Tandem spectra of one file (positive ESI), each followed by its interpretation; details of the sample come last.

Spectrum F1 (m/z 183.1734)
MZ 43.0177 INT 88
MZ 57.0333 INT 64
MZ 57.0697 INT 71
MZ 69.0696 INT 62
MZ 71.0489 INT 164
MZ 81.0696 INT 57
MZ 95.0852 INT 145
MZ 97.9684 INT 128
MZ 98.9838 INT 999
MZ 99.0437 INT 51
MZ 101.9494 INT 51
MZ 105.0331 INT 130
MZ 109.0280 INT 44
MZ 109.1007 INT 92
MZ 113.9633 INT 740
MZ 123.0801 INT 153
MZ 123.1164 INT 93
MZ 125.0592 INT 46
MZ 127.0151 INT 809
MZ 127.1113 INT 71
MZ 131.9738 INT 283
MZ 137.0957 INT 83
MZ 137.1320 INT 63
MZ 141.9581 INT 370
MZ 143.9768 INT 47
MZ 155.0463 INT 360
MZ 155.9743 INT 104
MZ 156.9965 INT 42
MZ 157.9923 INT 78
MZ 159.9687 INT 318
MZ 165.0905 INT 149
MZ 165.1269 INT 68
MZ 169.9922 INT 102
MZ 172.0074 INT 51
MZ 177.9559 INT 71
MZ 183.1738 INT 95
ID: C12H23O+; most likely C12H22O as [M+H]+. No structure assigned. Much of the strong signal is not assigned to this ion. RT 7.2 min.

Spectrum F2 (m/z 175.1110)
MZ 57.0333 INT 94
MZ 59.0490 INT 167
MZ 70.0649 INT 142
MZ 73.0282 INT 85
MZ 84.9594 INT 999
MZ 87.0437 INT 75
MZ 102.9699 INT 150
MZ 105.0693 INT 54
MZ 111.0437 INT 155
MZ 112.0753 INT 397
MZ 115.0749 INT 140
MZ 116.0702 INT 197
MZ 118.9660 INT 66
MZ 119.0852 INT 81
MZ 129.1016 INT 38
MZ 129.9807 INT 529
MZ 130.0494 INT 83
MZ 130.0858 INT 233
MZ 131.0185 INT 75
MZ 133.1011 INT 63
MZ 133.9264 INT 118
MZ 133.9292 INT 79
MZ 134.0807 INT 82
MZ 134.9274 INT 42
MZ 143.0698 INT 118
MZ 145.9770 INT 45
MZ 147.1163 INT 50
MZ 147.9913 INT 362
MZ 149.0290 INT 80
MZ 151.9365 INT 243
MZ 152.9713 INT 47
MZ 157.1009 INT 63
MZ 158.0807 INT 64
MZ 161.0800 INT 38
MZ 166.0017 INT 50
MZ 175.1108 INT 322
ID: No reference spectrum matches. No confident formula. By mass alone: 157.1009 C12H13+, 133.1011 C10H13+, 119.0852 C9H11+, 105.0693 C8H9+, 59.0490 C3H7O+, 57.0333 C3H5O+. RT 7.2 min.

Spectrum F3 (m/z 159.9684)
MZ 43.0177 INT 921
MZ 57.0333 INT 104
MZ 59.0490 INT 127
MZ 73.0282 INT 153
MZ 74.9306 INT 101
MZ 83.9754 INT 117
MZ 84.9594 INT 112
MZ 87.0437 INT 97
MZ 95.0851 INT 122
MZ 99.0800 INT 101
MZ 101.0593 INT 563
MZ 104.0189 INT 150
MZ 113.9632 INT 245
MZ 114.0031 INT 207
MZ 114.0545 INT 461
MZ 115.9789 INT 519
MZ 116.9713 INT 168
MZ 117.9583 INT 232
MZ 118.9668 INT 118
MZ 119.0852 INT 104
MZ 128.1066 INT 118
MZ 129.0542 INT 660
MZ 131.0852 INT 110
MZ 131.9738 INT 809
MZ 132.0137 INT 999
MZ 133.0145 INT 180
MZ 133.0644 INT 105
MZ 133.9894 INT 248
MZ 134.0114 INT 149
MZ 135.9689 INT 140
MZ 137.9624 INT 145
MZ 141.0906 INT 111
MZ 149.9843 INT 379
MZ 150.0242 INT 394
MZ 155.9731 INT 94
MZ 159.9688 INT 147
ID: Probably not a sample metabolite as such: iron adduct ion, FeC3H6NO3+. A better scan would help confirm this. RT 7.2 min.

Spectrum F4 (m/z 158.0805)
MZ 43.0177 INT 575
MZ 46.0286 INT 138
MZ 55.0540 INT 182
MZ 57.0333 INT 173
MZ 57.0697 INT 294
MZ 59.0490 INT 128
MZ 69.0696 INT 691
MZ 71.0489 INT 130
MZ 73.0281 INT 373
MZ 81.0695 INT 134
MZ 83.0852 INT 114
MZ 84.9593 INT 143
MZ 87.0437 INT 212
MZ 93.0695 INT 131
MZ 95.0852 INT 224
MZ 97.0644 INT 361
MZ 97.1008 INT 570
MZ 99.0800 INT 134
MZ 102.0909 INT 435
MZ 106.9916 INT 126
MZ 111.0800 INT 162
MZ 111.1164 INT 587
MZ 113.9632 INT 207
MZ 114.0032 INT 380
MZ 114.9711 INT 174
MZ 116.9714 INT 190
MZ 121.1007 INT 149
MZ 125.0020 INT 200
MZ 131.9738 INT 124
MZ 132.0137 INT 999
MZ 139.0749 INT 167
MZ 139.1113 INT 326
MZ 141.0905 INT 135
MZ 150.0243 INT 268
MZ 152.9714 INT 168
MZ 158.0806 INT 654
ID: Composition C7H12NO3+; not identified further. RT 7.2 min.

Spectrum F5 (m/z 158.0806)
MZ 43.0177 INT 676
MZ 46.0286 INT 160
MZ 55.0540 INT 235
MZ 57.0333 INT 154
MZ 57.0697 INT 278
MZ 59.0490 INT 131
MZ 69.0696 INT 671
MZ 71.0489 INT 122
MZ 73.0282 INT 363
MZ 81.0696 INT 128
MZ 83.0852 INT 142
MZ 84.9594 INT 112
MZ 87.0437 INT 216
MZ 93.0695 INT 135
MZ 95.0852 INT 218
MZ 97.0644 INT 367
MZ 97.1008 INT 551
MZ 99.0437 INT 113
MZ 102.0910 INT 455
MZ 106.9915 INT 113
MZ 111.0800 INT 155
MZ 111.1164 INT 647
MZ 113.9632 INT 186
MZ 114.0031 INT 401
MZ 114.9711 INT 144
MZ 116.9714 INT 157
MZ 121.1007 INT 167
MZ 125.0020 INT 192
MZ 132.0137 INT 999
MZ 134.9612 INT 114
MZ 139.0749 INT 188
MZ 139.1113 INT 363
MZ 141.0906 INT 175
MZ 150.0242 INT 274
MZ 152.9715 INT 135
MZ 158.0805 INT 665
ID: Composition C7H12NO3+; not identified further. RT 7.2 min.

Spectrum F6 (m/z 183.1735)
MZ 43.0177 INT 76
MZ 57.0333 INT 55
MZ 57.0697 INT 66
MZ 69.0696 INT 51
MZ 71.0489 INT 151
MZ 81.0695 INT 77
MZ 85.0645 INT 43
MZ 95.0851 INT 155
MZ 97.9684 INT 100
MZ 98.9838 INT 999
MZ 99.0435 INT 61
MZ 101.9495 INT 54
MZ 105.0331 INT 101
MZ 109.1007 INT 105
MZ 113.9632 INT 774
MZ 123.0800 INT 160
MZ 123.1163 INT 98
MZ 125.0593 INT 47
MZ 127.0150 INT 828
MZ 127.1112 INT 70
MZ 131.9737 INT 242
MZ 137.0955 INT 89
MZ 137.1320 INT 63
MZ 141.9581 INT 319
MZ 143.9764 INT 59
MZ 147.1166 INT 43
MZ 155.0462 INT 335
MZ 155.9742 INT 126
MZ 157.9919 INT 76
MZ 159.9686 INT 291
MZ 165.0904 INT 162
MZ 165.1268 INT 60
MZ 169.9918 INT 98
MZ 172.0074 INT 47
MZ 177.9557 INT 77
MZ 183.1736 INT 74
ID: C12H23O+; most likely C12H22O as [M+H]+. No structure assigned. Much of the strong signal is not assigned to this ion. RT 7.2 min.

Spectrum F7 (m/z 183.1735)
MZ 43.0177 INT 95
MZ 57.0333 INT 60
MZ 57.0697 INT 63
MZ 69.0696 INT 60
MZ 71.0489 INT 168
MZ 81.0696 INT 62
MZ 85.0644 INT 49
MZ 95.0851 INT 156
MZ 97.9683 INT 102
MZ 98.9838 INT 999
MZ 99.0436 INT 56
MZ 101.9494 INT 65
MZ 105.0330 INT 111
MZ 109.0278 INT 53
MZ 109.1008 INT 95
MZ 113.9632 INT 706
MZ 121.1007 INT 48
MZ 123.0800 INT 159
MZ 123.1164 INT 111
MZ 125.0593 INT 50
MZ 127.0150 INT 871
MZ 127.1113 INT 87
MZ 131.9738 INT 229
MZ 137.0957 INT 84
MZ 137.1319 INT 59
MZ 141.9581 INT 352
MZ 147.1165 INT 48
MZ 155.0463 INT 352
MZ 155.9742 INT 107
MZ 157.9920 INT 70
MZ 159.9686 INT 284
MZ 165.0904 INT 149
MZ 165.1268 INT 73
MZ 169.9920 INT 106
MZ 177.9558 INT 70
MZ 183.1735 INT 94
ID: C12H23O+; most likely C12H22O as [M+H]+. No structure assigned. Much of the strong signal is not assigned to this ion. RT 7.2 min.

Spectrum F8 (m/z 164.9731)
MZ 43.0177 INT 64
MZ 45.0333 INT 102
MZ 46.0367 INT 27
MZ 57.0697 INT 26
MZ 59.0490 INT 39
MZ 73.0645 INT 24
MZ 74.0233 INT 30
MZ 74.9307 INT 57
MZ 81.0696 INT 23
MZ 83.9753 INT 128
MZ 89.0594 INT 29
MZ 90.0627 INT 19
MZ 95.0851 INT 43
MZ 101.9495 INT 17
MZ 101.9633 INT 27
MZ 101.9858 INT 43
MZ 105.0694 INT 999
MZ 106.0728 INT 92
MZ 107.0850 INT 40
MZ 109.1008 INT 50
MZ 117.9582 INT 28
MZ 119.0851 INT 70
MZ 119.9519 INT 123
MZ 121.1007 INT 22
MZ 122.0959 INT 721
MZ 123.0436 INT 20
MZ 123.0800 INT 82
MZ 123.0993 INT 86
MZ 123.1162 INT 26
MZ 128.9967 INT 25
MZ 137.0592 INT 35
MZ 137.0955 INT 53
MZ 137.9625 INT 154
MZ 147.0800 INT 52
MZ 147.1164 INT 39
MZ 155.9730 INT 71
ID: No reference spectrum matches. No confident formula. Mass differences fit HCN to 137.9625, CH3NO to 119.9519. RT 7.2 min.

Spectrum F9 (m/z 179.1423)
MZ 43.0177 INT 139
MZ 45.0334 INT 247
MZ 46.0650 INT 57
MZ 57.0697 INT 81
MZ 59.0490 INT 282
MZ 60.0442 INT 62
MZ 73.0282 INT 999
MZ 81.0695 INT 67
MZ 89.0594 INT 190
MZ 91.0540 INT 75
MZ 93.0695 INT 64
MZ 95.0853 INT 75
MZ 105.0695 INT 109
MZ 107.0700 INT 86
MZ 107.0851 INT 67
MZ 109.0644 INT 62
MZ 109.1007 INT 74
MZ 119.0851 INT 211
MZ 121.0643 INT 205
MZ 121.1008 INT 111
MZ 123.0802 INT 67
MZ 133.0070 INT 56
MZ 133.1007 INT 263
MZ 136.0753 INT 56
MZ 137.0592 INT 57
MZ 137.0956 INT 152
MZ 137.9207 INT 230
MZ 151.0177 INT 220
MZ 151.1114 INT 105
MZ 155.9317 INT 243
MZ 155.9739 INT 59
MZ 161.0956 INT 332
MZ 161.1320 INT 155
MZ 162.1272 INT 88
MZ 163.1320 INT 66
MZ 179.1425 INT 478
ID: C12H19O+; most likely C12H18O as [M+H]+. No structure assigned. RT 7.2 min.

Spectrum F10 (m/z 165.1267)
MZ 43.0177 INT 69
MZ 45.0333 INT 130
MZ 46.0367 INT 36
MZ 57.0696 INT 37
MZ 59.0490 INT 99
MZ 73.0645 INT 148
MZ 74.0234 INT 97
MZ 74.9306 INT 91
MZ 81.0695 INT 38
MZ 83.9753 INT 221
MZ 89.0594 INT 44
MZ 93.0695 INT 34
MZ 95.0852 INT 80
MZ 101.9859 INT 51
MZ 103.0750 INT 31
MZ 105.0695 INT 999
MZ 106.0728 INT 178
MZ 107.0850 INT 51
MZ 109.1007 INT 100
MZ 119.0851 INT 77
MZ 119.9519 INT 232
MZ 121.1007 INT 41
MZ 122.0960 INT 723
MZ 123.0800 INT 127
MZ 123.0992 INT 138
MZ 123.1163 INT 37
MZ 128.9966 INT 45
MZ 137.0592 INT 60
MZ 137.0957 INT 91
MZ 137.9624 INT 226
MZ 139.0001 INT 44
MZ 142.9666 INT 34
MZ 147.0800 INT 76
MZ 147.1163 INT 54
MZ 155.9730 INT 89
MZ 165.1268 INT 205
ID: C11H17O+; most likely C11H16O as [M+H]+. No structure assigned. RT 7.2 min.

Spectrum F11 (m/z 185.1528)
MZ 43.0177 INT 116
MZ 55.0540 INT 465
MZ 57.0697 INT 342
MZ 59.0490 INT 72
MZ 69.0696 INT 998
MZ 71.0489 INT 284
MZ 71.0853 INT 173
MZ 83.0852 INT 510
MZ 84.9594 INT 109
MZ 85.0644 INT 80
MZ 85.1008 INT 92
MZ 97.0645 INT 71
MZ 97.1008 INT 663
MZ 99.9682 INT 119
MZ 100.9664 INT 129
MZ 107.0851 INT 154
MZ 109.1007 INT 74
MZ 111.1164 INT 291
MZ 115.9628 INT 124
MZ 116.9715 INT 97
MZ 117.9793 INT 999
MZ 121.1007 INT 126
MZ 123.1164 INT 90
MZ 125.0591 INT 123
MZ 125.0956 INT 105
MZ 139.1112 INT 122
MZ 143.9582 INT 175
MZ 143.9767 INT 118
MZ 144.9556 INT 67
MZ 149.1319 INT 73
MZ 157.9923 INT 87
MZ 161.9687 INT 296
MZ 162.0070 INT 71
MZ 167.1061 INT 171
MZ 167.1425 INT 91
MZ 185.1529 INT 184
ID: C11H21O2+; most likely C11H20O2 as [M+H]+. No structure assigned. RT 7.2 min.
Annotated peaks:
43.0177: C2H3O+
55.0540: C4H7+
57.0697: C4H9+
59.0490: C3H7O+
69.0696: C5H9+
71.0489: C4H7O+
71.0853: C5H11+
83.0852: C6H11+
85.0644: C5H9O+
85.1008: C6H13+
97.0645: C6H9O+
97.1008: C7H13+
107.0851: C8H11+
109.1007: C8H13+
111.1164: C8H15+
121.1007: C9H13+
123.1164: C9H15+
125.0956: C8H13O+
139.1112: C9H15O+
149.1319: C11H17+
167.1425: C11H19O+
185.1529: precursor

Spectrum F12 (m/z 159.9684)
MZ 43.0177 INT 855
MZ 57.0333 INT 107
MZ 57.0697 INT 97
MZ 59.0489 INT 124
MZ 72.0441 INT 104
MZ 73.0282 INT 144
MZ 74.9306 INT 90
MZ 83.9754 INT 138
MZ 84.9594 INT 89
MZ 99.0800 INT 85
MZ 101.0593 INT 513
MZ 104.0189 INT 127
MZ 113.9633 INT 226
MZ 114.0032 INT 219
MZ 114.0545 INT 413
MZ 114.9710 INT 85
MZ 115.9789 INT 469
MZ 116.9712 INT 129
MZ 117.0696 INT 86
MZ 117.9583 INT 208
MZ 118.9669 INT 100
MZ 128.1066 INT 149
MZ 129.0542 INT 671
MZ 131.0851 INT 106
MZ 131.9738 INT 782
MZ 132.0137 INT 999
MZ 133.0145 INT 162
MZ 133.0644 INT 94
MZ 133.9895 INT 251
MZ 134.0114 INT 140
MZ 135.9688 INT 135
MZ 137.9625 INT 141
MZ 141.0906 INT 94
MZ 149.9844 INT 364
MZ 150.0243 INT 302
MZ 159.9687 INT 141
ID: Probably not a sample metabolite as such: iron adduct ion, FeC3H6NO3+. A better scan would help confirm this. RT 7.2 min.

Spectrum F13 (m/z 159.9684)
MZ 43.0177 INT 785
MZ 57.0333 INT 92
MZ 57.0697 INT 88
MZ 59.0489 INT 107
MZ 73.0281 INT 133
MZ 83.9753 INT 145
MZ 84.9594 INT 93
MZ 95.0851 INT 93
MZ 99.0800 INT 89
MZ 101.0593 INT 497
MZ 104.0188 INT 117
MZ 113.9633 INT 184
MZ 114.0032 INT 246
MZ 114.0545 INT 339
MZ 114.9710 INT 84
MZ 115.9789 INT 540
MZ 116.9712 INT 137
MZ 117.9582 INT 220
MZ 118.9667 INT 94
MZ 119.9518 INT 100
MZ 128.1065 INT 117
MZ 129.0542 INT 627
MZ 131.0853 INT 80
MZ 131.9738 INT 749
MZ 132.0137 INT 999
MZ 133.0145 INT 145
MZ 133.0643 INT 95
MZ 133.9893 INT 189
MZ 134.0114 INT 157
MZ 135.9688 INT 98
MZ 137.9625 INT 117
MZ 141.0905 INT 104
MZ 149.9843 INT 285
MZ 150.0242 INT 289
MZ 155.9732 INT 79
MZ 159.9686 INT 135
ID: Probably not a sample metabolite as such: iron adduct ion, FeC3H6NO3+. RT 7.2 min.

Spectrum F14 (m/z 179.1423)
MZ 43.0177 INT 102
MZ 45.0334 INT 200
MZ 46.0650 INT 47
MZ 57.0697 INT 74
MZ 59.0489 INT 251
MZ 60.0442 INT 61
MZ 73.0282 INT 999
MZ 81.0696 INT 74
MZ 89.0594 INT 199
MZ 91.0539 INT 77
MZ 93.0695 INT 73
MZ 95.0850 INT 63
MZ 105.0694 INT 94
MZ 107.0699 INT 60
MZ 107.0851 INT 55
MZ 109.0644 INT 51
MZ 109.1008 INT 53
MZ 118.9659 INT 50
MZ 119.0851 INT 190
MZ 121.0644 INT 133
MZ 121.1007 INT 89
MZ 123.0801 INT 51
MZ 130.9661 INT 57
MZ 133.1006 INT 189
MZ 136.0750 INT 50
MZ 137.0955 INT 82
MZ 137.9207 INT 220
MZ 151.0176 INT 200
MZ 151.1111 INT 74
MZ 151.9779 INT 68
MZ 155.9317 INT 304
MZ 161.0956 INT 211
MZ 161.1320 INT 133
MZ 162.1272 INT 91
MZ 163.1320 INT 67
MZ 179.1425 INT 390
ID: C12H19O+; most likely C12H18O as [M+H]+. No structure assigned. RT 7.2 min.

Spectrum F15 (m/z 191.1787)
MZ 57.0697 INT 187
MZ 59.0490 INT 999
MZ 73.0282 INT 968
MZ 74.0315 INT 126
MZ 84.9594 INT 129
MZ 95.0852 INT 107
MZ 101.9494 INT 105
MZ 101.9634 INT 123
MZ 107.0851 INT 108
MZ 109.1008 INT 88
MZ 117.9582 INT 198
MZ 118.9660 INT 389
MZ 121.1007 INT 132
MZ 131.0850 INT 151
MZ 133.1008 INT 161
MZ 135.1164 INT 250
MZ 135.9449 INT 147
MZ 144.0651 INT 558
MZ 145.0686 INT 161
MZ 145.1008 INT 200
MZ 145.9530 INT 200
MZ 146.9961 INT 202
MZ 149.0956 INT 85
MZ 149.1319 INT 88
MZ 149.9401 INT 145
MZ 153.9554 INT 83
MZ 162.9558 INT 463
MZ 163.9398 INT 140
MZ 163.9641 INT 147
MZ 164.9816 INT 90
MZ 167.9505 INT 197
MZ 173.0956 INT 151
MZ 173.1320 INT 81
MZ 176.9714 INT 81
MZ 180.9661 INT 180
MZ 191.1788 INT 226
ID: Best ion formula, uncertain: C14H23+. This spectrum alone may not be enough to confirm it. Much of the strong signal is not assigned to this ion. RT 7.2 min.

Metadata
Source: Archangium primigenium
Mass spectrometer: Orbitrap Fusion
Method: Orbitrap Fusion
Project: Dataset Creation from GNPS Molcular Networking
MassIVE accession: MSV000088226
